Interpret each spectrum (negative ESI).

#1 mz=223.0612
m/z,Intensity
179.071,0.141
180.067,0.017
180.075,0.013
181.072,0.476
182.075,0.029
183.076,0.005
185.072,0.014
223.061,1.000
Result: Ion C11H11O5-, likely [M-H]- of C11H12O5; structure open.

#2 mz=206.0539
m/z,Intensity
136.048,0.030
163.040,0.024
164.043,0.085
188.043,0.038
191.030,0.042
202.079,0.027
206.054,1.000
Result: Ion formula C11H9O4-; adduct and structure open. What was isolated is the M+1 isotope of that ion.

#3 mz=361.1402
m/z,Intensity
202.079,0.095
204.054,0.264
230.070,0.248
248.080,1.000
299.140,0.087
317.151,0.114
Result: Precursor loses CO2 to 317.151. Candidate ion formulas, none certain: C18H21N2O6- 0.81. Top candidate: [M-H]- of C18H22N2O6. If C18H21N2O6-: fragment formulas: 317.151 C17H21N2O4-, 299.140 C17H19N2O3-.

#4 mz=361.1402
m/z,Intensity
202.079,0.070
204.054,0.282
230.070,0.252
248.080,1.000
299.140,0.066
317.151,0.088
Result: Candidate ion formulas, none certain: C18H21N2O6- 0.84. Top candidate: [M-H]- of C18H22N2O6. If C18H21N2O6-: fragment formulas: 317.151 C17H21N2O4-, 299.140 C17H19N2O3-.

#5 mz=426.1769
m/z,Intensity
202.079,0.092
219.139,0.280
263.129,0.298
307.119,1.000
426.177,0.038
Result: Tentative composition C20H28NO9-. Estimated probability 0.53.
Peak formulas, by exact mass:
219.139: C14H19O2-
263.129: C15H19O4-
307.119: C16H19O6-
426.177: C20H28NO9- precursor

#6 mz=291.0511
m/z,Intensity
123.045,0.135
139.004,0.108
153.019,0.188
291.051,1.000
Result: Ion C14H11O7-, likely [M-H]- of C14H12O7; structure open. Estimated probability 0.72.
Chance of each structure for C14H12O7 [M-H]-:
0.09 O=C(OCc1cc(=O)c(O)co1)c1ccc(CO)cc1O
0.04 O=C(O)c1ccc(C(O)Cc2ccc(O)c(O)c2)c(=O)o1
0.87 not listed
Peak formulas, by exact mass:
123.045: C7H7O2-
153.019: C7H5O4-
291.051: C14H11O7- precursor

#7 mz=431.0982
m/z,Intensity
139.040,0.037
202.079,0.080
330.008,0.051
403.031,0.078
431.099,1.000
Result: Ion formula C21H19O10-; adduct and structure open. A better scan would help confirm this.

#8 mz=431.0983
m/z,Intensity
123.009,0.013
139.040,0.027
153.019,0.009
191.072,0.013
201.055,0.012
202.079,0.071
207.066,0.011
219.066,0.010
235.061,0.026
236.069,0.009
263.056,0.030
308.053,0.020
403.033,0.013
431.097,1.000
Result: Ion C21H19O10-, likely [M-H]- of C21H20O10; structure open. A better scan would help confirm this. Estimated probability 0.77.
Peak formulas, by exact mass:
139.040: C7H7O3-
153.019: C7H5O4-
191.072: C11H11O3-
201.055: C12H9O3-
207.066: C11H11O4-
219.066: C12H11O4-
235.061: C12H11O5-
236.069: C12H12O5-•
263.056: C13H11O6-
308.053: C14H12O8-•
431.097: C21H19O10- precursor
